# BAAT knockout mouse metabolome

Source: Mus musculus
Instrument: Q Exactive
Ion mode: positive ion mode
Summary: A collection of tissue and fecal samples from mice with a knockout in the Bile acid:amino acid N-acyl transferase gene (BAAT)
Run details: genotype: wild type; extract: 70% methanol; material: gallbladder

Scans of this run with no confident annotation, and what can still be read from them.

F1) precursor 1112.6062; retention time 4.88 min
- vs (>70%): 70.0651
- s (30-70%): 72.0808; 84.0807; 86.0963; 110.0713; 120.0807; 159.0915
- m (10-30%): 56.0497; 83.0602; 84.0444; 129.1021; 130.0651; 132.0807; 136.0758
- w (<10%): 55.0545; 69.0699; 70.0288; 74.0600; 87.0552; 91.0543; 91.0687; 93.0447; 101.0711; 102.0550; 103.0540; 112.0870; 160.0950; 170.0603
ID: Small ions: 159.0915 C10H11N2+, 136.0758 C8H10NO+, 132.0807 C9H10N+, 130.0651 C9H8N+, 129.1021 C6H13N2O+, 120.0807 C8H10N+, 112.0870 C5H10N3+, 110.0713 C5H8N3+, 103.0540 C8H7+, 102.0550 C4H8NO2+, 93.0447 C5H5N2+, 91.0543 C7H7+, 87.0552 C3H7N2O+, 86.0963 C5H12N+, 84.0807 C5H10N+, 84.0444 C4H6NO+, 83.0602 C4H7N2+, 74.0600 C3H8NO+, 72.0808 C4H10N+, 70.0651 C4H8N+, 70.0288 C3H4NO+, 69.0699 C5H9+, 56.0497 C3H6N+, 55.0545 C4H7+. Possible markers: 159.0915 (tryptophan immonium), 136.0758 (tyrosine immonium), 130.0651 (indole methylene). Formula: undetermined. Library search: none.

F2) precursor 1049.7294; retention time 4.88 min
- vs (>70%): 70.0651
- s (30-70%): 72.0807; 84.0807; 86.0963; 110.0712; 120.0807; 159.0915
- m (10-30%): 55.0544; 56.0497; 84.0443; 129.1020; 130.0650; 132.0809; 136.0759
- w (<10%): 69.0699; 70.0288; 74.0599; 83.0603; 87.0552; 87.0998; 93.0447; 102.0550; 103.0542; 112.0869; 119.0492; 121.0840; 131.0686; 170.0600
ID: Small ions: 159.0915 C10H11N2+, 136.0759 C8H10NO+, 132.0809 C9H10N+, 130.0650 C9H8N+, 129.1020 C6H13N2O+, 120.0807 C8H10N+, 112.0869 C5H10N3+, 110.0712 C5H8N3+, 102.0550 C4H8NO2+, 93.0447 C5H5N2+, 87.0552 C3H7N2O+, 86.0963 C5H12N+, 84.0807 C5H10N+, 84.0443 C4H6NO+, 83.0603 C4H7N2+, 74.0599 C3H8NO+, 72.0807 C4H10N+, 70.0651 C4H8N+, 69.0699 C5H9+, 56.0497 C3H6N+, 55.0544 C4H7+. Possible markers: 159.0915 (tryptophan immonium), 136.0759 (tyrosine immonium), 130.0650 (indole methylene). Formula: undetermined. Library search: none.

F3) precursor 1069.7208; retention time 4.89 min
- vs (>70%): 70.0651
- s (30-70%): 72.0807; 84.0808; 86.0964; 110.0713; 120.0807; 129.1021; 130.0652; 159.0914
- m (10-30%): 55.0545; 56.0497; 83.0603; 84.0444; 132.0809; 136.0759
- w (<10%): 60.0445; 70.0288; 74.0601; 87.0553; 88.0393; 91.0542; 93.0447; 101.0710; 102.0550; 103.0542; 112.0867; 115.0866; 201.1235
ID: Small ions: 159.0914 C10H11N2+, 136.0759 C8H10NO+, 132.0809 C9H10N+, 130.0652 C9H8N+, 129.1021 C6H13N2O+, 120.0807 C8H10N+, 115.0866 C5H11N2O+, 112.0867 C5H10N3+, 110.0713 C5H8N3+, 102.0550 C4H8NO2+, 93.0447 C5H5N2+, 91.0542 C7H7+, 87.0553 C3H7N2O+, 86.0964 C5H12N+, 84.0808 C5H10N+, 84.0444 C4H6NO+, 83.0603 C4H7N2+, 72.0807 C4H10N+, 70.0651 C4H8N+, 70.0288 C3H4NO+, 56.0497 C3H6N+, 55.0545 C4H7+. Possible markers: 159.0914 (tryptophan immonium), 136.0759 (tyrosine immonium), 130.0652 (indole methylene). Formula: undetermined. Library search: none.

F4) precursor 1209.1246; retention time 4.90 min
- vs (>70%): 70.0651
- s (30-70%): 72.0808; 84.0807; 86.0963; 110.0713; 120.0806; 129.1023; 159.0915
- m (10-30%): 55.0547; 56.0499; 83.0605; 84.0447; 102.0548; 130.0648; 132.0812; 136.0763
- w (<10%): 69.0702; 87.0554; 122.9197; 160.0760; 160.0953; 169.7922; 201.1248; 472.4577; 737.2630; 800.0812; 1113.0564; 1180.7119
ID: Small ions: 159.0915 C10H11N2+, 132.0812 C9H10N+, 130.0648 C9H8N+, 129.1023 C6H13N2O+, 120.0806 C8H10N+, 110.0713 C5H8N3+, 102.0548 C4H8NO2+, 87.0554 C3H7N2O+, 86.0963 C5H12N+, 84.0807 C5H10N+, 84.0447 C4H6NO+, 83.0605 C4H7N2+, 72.0808 C4H10N+, 70.0651 C4H8N+, 69.0702 C5H9+, 56.0499 C3H6N+, 55.0547 C4H7+. Possible markers: 159.0915 (tryptophan immonium), 130.0648 (indole methylene), 120.0806 (phenylalanine immonium). Formula: undetermined. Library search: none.

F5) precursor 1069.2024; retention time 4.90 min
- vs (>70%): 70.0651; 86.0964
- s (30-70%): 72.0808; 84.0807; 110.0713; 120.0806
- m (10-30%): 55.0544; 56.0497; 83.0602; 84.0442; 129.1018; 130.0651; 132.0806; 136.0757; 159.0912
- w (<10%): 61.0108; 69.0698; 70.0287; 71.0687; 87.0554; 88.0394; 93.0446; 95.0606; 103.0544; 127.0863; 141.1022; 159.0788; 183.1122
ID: Small ions: 159.0912 C10H11N2+, 141.1022 C7H13N2O+, 136.0757 C8H10NO+, 132.0806 C9H10N+, 130.0651 C9H8N+, 129.1018 C6H13N2O+, 120.0806 C8H10N+, 110.0713 C5H8N3+, 103.0544 C8H7+, 93.0446 C5H5N2+, 88.0394 C3H6NO2+, 87.0554 C3H7N2O+, 86.0964 C5H12N+, 84.0807 C5H10N+, 84.0442 C4H6NO+, 83.0602 C4H7N2+, 72.0808 C4H10N+, 70.0651 C4H8N+, 70.0287 C3H4NO+, 69.0698 C5H9+, 56.0497 C3H6N+, 55.0544 C4H7+. Possible markers: 159.0912 (tryptophan immonium), 136.0757 (tyrosine immonium), 130.0651 (indole methylene). Formula: undetermined. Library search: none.

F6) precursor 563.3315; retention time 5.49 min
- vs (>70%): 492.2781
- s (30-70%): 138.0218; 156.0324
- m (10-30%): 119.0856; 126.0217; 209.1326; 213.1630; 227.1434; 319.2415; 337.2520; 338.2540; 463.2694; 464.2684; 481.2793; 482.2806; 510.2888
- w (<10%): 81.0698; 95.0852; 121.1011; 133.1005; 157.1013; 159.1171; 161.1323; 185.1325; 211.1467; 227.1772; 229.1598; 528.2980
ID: Small ions: 161.1323 C12H17+, 159.1171 C12H15+, 157.1013 C12H13+, 133.1005 C10H13+, 121.1011 C9H13+, 119.0856 C9H11+, 95.0852 C7H11+, 81.0698 C6H9+. Formula: undetermined. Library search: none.
